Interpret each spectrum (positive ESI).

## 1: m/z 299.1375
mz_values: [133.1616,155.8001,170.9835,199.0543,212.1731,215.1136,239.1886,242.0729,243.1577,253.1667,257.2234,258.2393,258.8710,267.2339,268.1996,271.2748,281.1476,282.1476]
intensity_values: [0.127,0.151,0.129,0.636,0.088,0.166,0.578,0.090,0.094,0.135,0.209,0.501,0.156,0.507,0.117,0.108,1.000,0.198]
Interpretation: Tentative composition C17H19N2O3+. This scan alone may not settle the call. Much of the strong signal is not assigned to this ion. tR 3.1 min.

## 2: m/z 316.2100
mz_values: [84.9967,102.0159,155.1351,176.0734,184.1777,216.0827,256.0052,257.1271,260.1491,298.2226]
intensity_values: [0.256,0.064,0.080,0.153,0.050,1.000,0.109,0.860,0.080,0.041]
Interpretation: Tentative composition C16H30NO5+. This scan alone may not settle the call. Much of the strong signal is not assigned to this ion. tR 3.2 min.

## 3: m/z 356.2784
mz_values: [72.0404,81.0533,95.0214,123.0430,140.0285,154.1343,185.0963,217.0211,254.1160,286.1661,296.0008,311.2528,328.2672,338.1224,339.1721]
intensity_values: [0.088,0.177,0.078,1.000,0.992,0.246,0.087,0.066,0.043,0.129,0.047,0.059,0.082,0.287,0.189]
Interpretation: Tentative composition C20H38NO4+. tR 3.3 min.

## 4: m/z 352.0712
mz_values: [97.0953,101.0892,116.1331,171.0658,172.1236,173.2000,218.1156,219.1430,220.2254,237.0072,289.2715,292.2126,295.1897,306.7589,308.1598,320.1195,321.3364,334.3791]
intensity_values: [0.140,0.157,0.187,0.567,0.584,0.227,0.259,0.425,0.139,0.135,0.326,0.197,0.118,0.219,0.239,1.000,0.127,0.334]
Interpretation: Fragments with one fitting formula: 171.0658 C9H7N4+. tR 3.3 min.

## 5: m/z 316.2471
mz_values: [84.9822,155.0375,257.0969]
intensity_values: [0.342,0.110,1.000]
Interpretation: Tentative composition C17H34NO4+. This scan alone may not settle the call. Much of the strong signal is not assigned to this ion. tR 3.4 min.

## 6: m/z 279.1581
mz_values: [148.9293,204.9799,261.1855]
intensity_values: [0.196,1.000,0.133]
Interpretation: Tentative composition C16H23O4+. This scan alone may not settle the call. Much of the strong signal is not assigned to this ion. tR 3.4 min.

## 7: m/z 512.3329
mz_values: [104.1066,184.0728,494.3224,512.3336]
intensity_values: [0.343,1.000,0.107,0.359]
annotation: ["C5H14NO+","C5H15NO4P+","C24H49NO7P+ loss of H2O","C24H51NO8P+ (precursor)"]
Interpretation: Tentatively the lipid LPC 16:0;O (C24H50NO8P, [M+H]+). Confidence 0.99. tR 3.6 min.

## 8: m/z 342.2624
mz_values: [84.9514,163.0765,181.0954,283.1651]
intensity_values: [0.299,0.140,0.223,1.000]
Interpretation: Tentative composition C19H36NO4+. This scan alone may not settle the call. Much of the strong signal is not assigned to this ion. tR 3.7 min.

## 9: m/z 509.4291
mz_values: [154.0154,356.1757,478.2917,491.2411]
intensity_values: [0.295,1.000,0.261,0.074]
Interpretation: Tentative composition C30H57N2O4+. This scan alone may not settle the call. tR 3.8 min.

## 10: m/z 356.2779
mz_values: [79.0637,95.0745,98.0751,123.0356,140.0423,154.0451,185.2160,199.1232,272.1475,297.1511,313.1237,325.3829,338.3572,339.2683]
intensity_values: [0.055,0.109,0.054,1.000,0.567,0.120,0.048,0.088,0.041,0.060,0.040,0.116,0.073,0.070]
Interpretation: Tentative composition C20H38NO4+. This scan alone may not settle the call. Much of the strong signal is not assigned to this ion. tR 3.8 min.

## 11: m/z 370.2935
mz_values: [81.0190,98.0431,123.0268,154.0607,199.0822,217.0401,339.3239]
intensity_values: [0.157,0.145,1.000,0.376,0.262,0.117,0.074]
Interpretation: Tentative composition C21H40NO4+. This scan alone may not settle the call. tR 3.9 min.

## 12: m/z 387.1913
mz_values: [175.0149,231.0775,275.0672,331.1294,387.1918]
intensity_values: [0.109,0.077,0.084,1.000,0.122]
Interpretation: Tentative formulas, best first: C19H32O6P+, score 0.50. Mass differences fit C4H8 to 331.1294. tR 3.9 min.

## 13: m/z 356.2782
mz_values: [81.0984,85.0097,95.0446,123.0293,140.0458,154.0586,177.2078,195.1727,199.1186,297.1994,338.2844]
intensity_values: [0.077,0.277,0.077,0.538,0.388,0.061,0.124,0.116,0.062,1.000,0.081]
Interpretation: Tentative composition C20H38NO4+. This scan alone may not settle the call. Much of the strong signal is not assigned to this ion. tR 4.2 min.

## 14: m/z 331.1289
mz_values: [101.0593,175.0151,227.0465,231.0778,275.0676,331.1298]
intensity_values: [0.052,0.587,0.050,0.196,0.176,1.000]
annotation: ["C5H9O2+","C6H8O4P+","C10H12O4P+","C10H16O4P+","C11H16O6P+ loss of C4H8","C15H24O6P+ (precursor)"]
Interpretation: Tentative composition C15H24O6P+. Confidence 0.50. tR 4.4 min.
Possible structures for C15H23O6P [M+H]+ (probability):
  CCCCOP(=O)(OCC1(CO)COC1)Oc1ccccc1 (in silico) (0.15)
  none of these (0.85)

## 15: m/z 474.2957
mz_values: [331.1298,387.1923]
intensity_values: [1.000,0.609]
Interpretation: Tentative formulas, best first: C24H45NO6P+, score 0.53. If right, neutral C24H44NO6P, [M+H]+. Assuming C24H45NO6P+: fragment formulas: 387.1923 C19H32O6P+, 331.1298 C15H24O6P+. tR 4.4 min.

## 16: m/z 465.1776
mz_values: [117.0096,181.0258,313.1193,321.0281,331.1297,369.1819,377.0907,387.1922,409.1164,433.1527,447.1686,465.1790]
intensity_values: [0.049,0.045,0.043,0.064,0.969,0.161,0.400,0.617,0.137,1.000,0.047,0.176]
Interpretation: Tentative formulas, best first: C20H35O8P2+, score 0.69. If right, neutral C20H34O8P2, [M+H]+. Assuming C20H35O8P2+: assigned ions: 447.1686 C20H33O7P2+, 433.1527 C19H31O7P2+, 409.1164 C16H27O8P2+, 377.0907 C15H23O7P2+, 369.1819 C19H30O5P+, 321.0281 C11H15O7P2+, 313.1193 C15H22O5P+, 181.0258 C5H10O5P+. Mass differences fit CH4O to 433.1527, C4H8 to 409.1164. tR 4.4 min.

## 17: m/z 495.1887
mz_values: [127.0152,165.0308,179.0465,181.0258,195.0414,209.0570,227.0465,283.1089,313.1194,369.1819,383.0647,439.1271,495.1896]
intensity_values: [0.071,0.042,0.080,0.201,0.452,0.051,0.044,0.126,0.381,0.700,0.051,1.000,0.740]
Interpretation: Tentative formulas, best first: C21H37O9P2+, score 0.72. If right, neutral C21H36O9P2, [M+H]+. Assuming C21H37O9P2+: assigned ions: 439.1271 C17H29O9P2+, 383.0647 C13H21O9P2+, 369.1819 C19H30O5P+, 313.1194 C15H22O5P+, 283.1089 C14H20O4P+, 227.0465 C10H12O4P+, 209.0570 C7H14O5P+, 195.0414 C6H12O5P+, 181.0258 C5H10O5P+, 179.0465 C6H12O4P+, 165.0308 C5H10O4P+, 127.0152 C2H8O4P+. Mass differences fit C4H8 to 439.1271. tR 4.5 min.

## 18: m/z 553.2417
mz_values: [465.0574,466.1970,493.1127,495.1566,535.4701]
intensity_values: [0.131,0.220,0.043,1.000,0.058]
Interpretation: Tentative composition C32H33N4O5+. Much of the strong signal is not assigned to this ion. tR 4.5 min.

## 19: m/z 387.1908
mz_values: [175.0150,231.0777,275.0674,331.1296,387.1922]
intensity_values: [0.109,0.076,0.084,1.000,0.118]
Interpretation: Tentative formulas, best first: C19H32O6P+, score 0.57; C24H28NaO3+, score 0.09. Assuming C19H32O6P+: fragments: 331.1296 C15H24O6P+, 275.0674 C11H16O6P+, 231.0777 C10H16O4P+, 175.0150 C6H8O4P+. Mass differences fit C4H8 to 331.1296. tR 4.6 min.

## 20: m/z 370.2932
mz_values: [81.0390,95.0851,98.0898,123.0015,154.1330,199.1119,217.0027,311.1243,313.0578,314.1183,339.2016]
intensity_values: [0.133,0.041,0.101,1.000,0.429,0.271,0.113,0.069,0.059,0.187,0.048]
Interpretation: Tentative composition C21H40NO4+. This scan alone may not settle the call. Much of the strong signal is not assigned to this ion. tR 4.6 min.

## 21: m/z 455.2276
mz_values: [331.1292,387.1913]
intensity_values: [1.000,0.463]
annotation: ["C18H15N6O+","C22H23N6O+ loss of C3H4N2"]
Interpretation: Tentative composition C25H27N8O+. This scan alone may not settle the call. Confidence 0.69. tR 4.6 min.

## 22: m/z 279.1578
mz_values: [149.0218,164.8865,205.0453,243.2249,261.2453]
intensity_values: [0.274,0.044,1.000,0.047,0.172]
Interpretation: Composition C16H23O4+; not identified further. This scan alone may not settle the call. Much of the strong signal is not assigned to this ion. tR 4.8 min.

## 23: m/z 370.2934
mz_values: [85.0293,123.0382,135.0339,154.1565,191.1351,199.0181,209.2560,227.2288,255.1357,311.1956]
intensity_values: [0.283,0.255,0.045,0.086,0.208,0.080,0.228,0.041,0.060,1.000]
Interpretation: Tentative composition C21H40NO4+. Much of the strong signal is not assigned to this ion. tR 5.0 min.

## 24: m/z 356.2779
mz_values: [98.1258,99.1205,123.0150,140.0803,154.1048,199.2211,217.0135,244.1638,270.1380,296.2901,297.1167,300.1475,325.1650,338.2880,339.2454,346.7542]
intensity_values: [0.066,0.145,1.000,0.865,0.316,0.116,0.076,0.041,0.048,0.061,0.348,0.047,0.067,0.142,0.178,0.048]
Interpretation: Tentative composition C20H38NO4+. This scan alone may not settle the call. Much of the strong signal is not assigned to this ion. tR 5.0 min.

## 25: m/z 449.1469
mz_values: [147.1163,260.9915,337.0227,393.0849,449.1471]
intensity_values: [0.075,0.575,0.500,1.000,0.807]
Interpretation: Tentative formulas, best first: C19H31O8P2+, score 0.38; C24H27NaO5P+, score 0.13. Mass differences fit C4H8 to 393.0849. Fragments with one fitting formula: 147.1163 C11H15+. tR 5.0 min.

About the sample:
Organism or sample type: Homo sapiens
Instrument: LTQ Velos ETD
This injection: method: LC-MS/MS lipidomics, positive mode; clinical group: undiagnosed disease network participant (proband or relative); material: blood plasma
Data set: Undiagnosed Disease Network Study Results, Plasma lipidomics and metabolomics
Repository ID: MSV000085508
